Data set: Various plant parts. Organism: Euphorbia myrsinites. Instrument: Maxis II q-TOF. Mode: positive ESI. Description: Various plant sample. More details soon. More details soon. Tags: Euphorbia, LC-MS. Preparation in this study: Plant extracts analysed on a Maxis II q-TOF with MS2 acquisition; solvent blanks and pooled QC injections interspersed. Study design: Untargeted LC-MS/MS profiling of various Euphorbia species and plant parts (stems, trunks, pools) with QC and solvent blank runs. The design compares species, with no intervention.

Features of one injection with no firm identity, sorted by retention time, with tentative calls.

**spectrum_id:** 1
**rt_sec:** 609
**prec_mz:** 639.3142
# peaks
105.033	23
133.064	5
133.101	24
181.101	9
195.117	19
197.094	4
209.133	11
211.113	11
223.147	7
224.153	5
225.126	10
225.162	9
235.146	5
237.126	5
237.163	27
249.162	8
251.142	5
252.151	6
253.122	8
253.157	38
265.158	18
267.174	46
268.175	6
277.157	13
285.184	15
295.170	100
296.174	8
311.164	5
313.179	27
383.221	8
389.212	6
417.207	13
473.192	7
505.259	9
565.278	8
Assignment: Likely formula C36H46O10 ([M+H]+, ion C36H47O10+).
Annotated peaks: 105.033: C7H5O+ | 133.064: C9H9O+ | 181.101: C14H13+ | 195.117: C15H15+ | 197.094: C14H13O+ | 209.133: C16H17+ | 223.147: C17H19+ | 225.126: C16H17O+ | 225.162: C17H21+ | 235.146: C18H19+ | 237.126: C17H17O+ | 237.163: C18H21+ | 249.162: C19H21+ | 251.142: C18H19O+ | 253.122: C17H17O2+ | 253.157: C18H21O+ | 265.158: C19H21O+ | 267.174: C19H23O+ | 277.157: C20H21O+ | 285.184: C19H25O2+ | 295.170: C20H23O2+ | 311.164: C20H23O3+ | 313.179: C20H25O3+ | 383.221: C24H31O4+ | 505.259: C31H37O6+ | 565.278: C33H41O8+ (loss of C3H6O2)

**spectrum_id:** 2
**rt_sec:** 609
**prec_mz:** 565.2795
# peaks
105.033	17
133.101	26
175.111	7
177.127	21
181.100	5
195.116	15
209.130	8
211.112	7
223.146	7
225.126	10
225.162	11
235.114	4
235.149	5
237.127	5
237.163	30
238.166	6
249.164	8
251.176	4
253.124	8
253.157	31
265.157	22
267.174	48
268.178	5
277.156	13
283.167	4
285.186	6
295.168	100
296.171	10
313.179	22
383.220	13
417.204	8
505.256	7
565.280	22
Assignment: Ion formula probably C33H41O8+.
Annotated peaks: 105.033: C7H5O+ | 175.111: C12H15O+ | 177.127: C12H17O+ | 181.100: C14H13+ | 195.116: C15H15+ | 211.112: C15H15O+ | 223.146: C17H19+ | 225.126: C16H17O+ | 225.162: C17H21+ | 237.127: C17H17O+ | 237.163: C18H21+ | 253.157: C18H21O+ | 265.157: C19H21O+ | 267.174: C19H23O+ | 277.156: C20H21O+ | 283.167: C19H23O2+ | 295.168: C20H23O2+ | 313.179: C20H25O3+ | 383.220: C24H31O4+ | 417.204: C27H29O4+ | 505.256: C31H37O6+ (loss of C2H4O2) | 565.280: precursor

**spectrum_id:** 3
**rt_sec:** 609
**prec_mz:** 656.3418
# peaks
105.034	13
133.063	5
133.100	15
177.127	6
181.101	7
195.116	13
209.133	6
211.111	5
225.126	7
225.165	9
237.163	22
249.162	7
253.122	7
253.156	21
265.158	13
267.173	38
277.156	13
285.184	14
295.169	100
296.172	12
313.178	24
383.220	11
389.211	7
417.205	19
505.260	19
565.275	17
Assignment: Ion formula probably C36H50NO10+.
Annotated peaks: 105.034: C7H5O+ | 133.063: C9H9O+ | 177.127: C12H17O+ | 181.101: C14H13+ | 195.116: C15H15+ | 211.111: C15H15O+ | 225.126: C16H17O+ | 237.163: C18H21+ | 249.162: C19H21+ | 253.122: C17H17O2+ | 253.156: C18H21O+ | 265.158: C19H21O+ | 267.173: C19H23O+ | 277.156: C20H21O+ | 285.184: C19H25O2+ | 295.169: C20H23O2+ | 313.178: C20H25O3+ | 383.220: C24H31O4+ | 389.211: C26H29O3+ | 417.205: C27H29O4+ | 505.260: C34H35NO3+• | 565.275: C33H41O8+ (loss of C3H9NO2)

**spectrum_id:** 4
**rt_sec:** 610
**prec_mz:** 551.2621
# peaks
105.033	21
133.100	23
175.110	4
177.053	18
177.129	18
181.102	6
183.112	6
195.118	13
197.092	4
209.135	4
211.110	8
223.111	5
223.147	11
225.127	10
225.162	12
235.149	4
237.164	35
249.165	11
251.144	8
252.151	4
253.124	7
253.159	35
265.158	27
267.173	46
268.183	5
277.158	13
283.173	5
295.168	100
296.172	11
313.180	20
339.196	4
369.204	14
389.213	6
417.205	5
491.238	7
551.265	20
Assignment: Ion formula probably C32H39O8+.
Annotated peaks: 105.033: C7H5O+ | 175.110: C12H15O+ | 177.053: C10H9O3+ | 211.110: C15H15O+ | 223.111: C16H15O+ | 223.147: C17H19+ | 225.127: C16H17O+ | 225.162: C17H21+ | 253.159: C18H21O+ | 265.158: C19H21O+ | 267.173: C19H23O+ | 277.158: C20H21O+ | 283.173: C12H27O7+ | 295.168: C20H23O2+ | 313.180: C20H25O3+ | 369.204: C23H29O4+ | 417.205: C27H29O4+ | 491.238: C30H35O6+ (loss of C2H4O2) | 551.265: precursor

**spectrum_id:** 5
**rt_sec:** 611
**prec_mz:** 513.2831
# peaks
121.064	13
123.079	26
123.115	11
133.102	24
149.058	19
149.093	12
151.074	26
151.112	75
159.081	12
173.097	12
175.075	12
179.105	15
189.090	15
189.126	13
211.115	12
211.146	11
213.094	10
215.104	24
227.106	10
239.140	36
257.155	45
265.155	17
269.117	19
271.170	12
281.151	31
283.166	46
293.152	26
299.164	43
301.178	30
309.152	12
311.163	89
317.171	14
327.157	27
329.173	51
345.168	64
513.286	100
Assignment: Low-mass fragments fit 123.115 C9H15+.

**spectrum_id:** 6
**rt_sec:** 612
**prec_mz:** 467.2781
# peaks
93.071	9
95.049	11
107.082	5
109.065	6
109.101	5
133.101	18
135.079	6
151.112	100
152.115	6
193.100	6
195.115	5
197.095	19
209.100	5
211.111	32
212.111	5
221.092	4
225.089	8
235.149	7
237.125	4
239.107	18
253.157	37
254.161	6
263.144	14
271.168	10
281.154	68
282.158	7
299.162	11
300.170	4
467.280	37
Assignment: Ion formula probably C29H39O5+.
Annotated peaks: 95.049: C6H7O+ | 109.065: C7H9O+ | 109.101: C8H13+ | 151.112: C10H15O+ | 193.100: C15H13+ | 195.115: C15H15+ | 197.095: C14H13O+ | 211.111: C15H15O+ | 225.089: C15H13O2+ | 253.157: C18H21O+ | 271.168: C18H23O2+ | 281.154: C19H21O2+ | 299.162: C19H23O3+ | 467.280: precursor

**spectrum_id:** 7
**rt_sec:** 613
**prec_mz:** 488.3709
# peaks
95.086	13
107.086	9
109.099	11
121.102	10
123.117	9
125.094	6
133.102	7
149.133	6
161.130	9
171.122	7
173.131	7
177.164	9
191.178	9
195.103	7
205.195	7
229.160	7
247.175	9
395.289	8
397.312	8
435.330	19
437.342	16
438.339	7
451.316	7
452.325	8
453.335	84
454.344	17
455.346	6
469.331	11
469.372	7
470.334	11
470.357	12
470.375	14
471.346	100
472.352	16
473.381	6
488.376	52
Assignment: Ranked ion formulas (unconfirmed): C30H50NO4+ (score 0.93, explains 58%). Assuming C30H50NO4+: assigned ions: 471.346 C30H47O4+, 453.335 C30H45O3+, 191.178 C14H23+, 177.164 C13H21+, 123.117 C9H15+, 107.086 C8H11+. Precursor loses H2O to 470.357, H2O + NH3 to 453.335.

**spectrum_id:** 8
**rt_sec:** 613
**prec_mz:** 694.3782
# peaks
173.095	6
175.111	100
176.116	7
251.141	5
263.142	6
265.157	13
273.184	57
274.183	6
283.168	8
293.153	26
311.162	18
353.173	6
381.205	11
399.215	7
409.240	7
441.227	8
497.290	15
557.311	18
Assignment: Ion formula probably C36H56NO12+.
Annotated peaks: 173.095: C12H13O+ | 175.111: C12H15O+ | 251.141: C18H19O+ | 263.142: C19H19O+ | 265.157: C19H21O+ | 273.184: C18H25O2+ | 283.168: C19H23O2+ | 293.153: C20H21O2+ | 311.162: C20H23O3+ | 353.173: C22H25O4+ | 381.205: C24H29O4+ | 399.215: C24H31O5+ | 409.240: C19H37O9+ | 441.227: C26H33O6+

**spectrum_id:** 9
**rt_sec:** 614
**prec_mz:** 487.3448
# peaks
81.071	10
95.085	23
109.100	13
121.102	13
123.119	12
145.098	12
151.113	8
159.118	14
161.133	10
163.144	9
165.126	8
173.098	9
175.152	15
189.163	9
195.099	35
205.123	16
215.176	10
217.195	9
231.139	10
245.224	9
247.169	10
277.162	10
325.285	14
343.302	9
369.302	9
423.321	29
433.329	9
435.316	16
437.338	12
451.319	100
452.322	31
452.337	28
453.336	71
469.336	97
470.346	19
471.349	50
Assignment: Low-mass fragments fit 109.100 C8H13+, 95.085 C7H11+.

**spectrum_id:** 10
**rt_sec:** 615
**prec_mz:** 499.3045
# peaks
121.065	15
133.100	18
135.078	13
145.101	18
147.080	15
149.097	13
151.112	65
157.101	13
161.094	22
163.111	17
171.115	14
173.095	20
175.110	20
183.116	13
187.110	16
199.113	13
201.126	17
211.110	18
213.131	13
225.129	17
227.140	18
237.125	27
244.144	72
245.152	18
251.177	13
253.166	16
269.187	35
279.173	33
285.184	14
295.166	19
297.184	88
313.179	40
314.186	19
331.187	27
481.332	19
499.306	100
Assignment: Ion formula probably C30H43O6+.
Annotated peaks: 121.065: C8H9O+ | 145.101: C11H13+ | 147.080: C10H11O+ | 151.112: C10H15O+ | 157.101: C12H13+ | 163.111: C11H15O+ | 171.115: C13H15+ | 173.095: C12H13O+ | 175.110: C12H15O+ | 183.116: C14H15+ | 201.126: C14H17O+ | 211.110: C15H15O+ | 237.125: C17H17O+ | 244.144: C16H20O2+• | 245.152: C16H21O2+ | 279.173: C20H23O+ | 285.184: C19H25O2+ | 295.166: C20H23O2+ | 297.184: C20H25O2+ | 313.179: C20H25O3+ | 331.187: C20H27O4+ | 499.306: precursor

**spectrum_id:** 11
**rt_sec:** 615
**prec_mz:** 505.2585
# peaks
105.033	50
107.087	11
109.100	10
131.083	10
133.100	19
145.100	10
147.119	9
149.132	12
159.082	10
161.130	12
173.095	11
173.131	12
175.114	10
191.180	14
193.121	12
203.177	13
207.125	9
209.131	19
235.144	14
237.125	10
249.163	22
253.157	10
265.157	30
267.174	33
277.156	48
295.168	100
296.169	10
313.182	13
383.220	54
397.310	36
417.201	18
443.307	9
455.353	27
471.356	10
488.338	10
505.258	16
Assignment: Ion formula probably C31H37O6+.
Annotated peaks: 105.033: C7H5O+ | 109.100: C8H13+ | 145.100: C11H13+ | 173.095: C12H13O+ | 173.131: C13H17+ | 193.121: C12H17O2+ | 209.131: C16H17+ | 249.163: C19H21+ | 253.157: C18H21O+ | 265.157: C19H21O+ | 267.174: C19H23O+ | 277.156: C20H21O+ | 295.168: C20H23O2+ | 383.220: C24H31O4+ | 505.258: precursor
Structure candidates, most likely first: CC1=CC2C3C(C)(C)C3(OC(=O)C(C)C)C(OC(=O)c3ccccc3)C(C)C2(O)C2C=C(C)C(=O)C2=C1 as [M+H]+ 10% | Euphodendriane A, (rel)-, CC1=CC2C(C1=O)C(O)C(C)=CC1C3C(C)(C)C3(OC(=O)C(C)C)C(OC(=O)c3ccccc3)C(C)C21O as [M+H-H2O]+ 4% | something else 86%

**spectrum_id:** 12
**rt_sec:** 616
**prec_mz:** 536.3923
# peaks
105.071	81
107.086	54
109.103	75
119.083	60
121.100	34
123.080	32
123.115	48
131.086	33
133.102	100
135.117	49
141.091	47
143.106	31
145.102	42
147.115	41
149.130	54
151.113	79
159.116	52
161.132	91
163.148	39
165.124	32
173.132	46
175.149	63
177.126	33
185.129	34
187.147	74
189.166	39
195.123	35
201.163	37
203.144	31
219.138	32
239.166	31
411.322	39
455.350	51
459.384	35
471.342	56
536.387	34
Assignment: Ion formula probably C31H54NO6+.

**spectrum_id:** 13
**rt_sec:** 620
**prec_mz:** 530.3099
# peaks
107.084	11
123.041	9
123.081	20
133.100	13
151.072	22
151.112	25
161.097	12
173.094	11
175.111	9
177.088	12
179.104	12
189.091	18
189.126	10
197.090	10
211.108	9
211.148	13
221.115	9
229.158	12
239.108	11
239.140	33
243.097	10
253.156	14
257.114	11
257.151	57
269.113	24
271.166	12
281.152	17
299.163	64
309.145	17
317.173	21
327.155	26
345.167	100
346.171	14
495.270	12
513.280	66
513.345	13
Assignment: Ion formula probably C30H44NO7+. Another ion of the same compound would help confirm this.
Annotated peaks: 123.081: C8H11O+ | 173.094: C12H13O+ | 175.111: C12H15O+ | 189.091: C12H13O2+ | 189.126: C13H17O+ | 211.148: C16H19+ | 221.115: C13H17O3+ | 229.158: C16H21O+ | 281.152: C19H21O2+ | 299.163: C19H23O3+ | 317.173: C19H25O4+ | 345.167: C20H25O5+ | 495.270: C30H39O6+ (loss of H2O + NH3) | 513.280: C30H41O7+ (loss of NH3)

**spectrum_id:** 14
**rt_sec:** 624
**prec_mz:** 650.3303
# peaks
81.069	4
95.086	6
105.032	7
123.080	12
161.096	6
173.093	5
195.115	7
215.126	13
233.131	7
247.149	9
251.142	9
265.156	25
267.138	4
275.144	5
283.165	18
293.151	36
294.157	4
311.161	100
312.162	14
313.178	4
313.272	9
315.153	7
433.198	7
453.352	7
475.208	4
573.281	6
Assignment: Low-mass fragments fit 123.080 C8H11O+, 95.086 C7H11+.

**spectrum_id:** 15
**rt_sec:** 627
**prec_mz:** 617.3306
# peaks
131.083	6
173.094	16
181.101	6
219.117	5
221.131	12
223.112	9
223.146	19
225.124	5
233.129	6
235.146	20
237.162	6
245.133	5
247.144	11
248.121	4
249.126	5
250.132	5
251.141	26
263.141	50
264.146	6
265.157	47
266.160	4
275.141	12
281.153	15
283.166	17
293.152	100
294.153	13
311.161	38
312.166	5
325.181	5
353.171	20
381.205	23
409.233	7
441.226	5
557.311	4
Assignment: Likely formula C34H48O10 ([M+H]+, ion C34H49O10+).
Annotated peaks: 181.101: C14H13+ | 219.117: C17H15+ | 221.131: C17H17+ | 223.146: C17H19+ | 235.146: C18H19+ | 237.162: C18H21+ | 249.126: C18H17O+ | 251.141: C18H19O+ | 263.141: C19H19O+ | 265.157: C19H21O+ | 275.141: C20H19O+ | 281.153: C19H21O2+ | 293.152: C20H21O2+ | 311.161: C20H23O3+ | 353.171: C22H25O4+ | 381.205: C24H29O4+ | 409.233: C26H33O4+ | 441.226: C26H33O6+ | 557.311: C32H45O8+ (loss of C2H4O2)
Structure candidates for C34H48O10 [M+H]+, most likely first: Argutin f, C=CC(=C)C(CC1(C)C(C)CC(O)C23C(=CC(OC(=O)C=CC=CCCCCC)CC12)C(OC(C)=O)OC3OC(C)=O)OO 10% | something else 90%
